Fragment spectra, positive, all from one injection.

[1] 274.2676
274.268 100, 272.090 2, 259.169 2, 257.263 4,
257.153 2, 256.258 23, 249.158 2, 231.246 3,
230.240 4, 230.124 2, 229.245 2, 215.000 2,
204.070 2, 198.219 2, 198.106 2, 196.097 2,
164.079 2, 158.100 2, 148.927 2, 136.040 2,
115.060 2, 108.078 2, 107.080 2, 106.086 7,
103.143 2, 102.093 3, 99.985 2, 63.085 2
Losses from the precursor: H2O to 256.258, CH3NO to 229.245. Retention 420 s.

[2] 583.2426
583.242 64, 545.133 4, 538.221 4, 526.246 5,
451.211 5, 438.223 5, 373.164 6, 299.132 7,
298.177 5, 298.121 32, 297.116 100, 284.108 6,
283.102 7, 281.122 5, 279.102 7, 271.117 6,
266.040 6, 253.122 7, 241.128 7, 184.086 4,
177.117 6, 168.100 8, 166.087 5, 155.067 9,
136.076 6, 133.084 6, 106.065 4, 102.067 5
Ranked ion formulas (unconfirmed): C26H39N4O9S+ 0.36. Retention 424 s.

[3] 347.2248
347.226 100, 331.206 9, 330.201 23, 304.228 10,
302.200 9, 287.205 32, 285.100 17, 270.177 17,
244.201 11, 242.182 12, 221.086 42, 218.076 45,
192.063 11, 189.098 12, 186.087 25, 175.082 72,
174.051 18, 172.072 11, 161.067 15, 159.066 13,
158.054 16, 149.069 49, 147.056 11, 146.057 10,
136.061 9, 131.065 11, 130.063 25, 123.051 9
Losses from the precursor: NH3 to 330.201, C2H4O2 to 287.205. Retention 427 s.

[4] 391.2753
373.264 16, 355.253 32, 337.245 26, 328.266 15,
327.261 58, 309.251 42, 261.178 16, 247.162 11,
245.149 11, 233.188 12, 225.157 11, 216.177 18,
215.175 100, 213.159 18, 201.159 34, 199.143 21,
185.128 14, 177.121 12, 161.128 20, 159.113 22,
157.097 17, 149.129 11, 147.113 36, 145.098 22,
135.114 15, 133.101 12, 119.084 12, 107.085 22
Losses from the precursor: H2O to 373.264, 2 H2O to 355.253, 3 H2O to 337.245, CH2O2 + H2O to 327.261. Retention 446 s.

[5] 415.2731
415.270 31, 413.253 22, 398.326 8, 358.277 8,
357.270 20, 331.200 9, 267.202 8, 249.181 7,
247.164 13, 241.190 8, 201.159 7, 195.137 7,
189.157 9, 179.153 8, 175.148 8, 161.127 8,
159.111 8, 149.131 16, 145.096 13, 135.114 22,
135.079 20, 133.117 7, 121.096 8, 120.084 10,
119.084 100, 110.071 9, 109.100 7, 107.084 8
By mass alone: 145.096 C6H13N2O2+, 121.096 C4H13N2O2+. Retention 467 s.

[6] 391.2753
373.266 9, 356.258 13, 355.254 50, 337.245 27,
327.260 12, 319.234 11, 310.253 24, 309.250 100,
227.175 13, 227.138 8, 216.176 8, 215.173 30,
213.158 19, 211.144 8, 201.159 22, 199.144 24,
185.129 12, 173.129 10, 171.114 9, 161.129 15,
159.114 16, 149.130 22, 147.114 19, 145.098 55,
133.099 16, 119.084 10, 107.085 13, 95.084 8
Losses from the precursor: 2 H2O to 355.254, 3 H2O to 337.245, CH2O2 + H2O to 327.260. Retention 470 s.

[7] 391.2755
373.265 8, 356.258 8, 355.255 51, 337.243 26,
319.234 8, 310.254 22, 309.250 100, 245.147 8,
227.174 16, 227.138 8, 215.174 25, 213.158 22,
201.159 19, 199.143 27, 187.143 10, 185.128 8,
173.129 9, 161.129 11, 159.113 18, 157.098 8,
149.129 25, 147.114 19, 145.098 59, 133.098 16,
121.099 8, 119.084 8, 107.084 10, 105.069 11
Losses from the precursor: 2 H2O to 355.255, 3 H2O to 337.243. Retention 472 s.

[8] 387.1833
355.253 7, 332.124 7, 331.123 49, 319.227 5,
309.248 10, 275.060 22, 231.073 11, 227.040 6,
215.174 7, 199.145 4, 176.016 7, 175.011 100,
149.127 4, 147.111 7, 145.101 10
Losses from the precursor: C4H8 to 331.123. By mass alone: 147.111 C6H15N2O2+. Retention 475 s.

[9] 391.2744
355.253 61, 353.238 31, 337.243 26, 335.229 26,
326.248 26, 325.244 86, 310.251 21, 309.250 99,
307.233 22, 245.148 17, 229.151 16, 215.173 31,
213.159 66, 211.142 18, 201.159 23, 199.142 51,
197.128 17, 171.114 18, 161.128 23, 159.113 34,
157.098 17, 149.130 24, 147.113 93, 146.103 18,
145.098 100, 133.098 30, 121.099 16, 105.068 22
Losses from the precursor: 2 H2O to 355.253, 3 H2O to 337.243. Ranked ion formulas (unconfirmed): C18H39N4O3S+ 0.25. Retention 480 s.

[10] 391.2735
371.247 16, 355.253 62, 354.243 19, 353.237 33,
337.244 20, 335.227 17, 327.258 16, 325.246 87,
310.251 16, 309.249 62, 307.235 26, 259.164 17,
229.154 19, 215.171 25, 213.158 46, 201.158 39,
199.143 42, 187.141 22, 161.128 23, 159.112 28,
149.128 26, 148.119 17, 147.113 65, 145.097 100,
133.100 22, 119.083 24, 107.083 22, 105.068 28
Losses from the precursor: 2 H2O to 355.253, 3 H2O to 337.244, CH2O2 + H2O to 327.258. Ranked ion formulas (unconfirmed): C18H39N4O3S+ 0.09. Retention 486 s.

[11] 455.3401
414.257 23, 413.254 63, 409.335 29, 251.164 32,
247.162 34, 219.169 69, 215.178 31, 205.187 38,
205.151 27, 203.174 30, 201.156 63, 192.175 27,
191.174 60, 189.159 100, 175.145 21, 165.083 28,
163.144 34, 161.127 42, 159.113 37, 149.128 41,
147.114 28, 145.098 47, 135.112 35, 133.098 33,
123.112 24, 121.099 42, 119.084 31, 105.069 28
Losses from the precursor: CH2O2 to 409.335. Retention 492 s.

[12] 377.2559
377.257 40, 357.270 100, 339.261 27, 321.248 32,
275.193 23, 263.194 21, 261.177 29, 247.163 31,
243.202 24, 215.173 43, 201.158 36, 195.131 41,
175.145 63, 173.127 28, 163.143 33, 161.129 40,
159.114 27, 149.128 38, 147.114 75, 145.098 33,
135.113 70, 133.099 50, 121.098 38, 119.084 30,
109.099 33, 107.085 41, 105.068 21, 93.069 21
By mass alone: 163.143 C7H19N2O2+. Retention 508 s.

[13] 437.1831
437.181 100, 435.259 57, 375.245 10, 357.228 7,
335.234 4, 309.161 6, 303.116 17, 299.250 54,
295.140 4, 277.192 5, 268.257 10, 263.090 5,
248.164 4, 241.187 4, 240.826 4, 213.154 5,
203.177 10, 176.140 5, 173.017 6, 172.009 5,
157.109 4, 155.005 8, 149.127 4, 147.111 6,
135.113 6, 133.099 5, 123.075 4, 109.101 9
Losses from the precursor: SO3 to 357.228. By mass alone: 149.127 C6H17N2O2+, 147.111 C6H15N2O2+. Retention 513 s.

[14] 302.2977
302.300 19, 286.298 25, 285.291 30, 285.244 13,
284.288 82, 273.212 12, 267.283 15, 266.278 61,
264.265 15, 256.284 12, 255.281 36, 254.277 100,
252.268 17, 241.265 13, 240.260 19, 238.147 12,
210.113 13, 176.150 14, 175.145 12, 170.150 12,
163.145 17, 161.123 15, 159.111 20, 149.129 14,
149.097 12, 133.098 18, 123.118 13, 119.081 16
Losses from the precursor: H2O to 284.288, 2 H2O to 266.278. Retention 515 s.

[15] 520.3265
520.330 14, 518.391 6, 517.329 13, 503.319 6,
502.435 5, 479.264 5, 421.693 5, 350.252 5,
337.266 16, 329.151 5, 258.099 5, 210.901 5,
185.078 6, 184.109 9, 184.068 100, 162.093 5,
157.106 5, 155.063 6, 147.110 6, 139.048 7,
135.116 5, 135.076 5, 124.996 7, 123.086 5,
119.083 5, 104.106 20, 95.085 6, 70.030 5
By mass alone: 104.106 C5H14NO+, 70.030 C3H4NO+. Retention 530 s.

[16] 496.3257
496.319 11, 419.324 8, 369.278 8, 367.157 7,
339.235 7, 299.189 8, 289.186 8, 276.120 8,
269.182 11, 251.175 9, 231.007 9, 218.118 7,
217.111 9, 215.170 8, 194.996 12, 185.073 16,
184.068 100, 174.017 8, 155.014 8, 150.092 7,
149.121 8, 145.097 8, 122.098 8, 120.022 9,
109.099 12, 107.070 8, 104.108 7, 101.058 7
By mass alone: 122.098 C8H12N+, 107.070 C4H11O3+, 104.108 C5H14NO+. Retention 540 s.

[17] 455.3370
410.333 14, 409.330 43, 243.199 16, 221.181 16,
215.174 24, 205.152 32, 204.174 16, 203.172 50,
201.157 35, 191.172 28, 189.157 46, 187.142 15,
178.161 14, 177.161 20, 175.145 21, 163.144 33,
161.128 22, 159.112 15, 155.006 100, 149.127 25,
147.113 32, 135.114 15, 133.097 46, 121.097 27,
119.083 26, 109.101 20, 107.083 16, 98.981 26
Losses from the precursor: CH2O2 to 409.330. By mass alone: 149.127 C6H17N2O2+. Retention 573 s.

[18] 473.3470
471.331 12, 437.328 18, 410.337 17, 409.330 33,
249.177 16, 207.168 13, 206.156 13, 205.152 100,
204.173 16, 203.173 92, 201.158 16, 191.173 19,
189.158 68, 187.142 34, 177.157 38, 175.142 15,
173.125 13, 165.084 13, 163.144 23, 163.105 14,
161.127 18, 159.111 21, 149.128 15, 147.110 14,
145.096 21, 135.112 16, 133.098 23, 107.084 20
Losses from the precursor: 2 H2O to 437.328, CH2O2 + H2O to 409.330. By mass alone: 145.096 C6H13N2O2+. Retention 576 s.

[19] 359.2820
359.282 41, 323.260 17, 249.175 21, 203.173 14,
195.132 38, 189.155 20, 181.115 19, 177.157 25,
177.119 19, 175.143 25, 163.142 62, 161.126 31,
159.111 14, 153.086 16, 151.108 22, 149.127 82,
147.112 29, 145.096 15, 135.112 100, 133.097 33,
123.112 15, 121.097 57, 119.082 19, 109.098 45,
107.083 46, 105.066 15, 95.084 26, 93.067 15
Losses from the precursor: 2 H2O to 323.260. By mass alone: 149.127 C6H17N2O2+. Retention 589 s.

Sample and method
Organism: Homo sapiens
Instrument: maXis
Study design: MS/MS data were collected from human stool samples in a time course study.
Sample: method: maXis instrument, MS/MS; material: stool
Data set: Human Stool Study from Human Stool
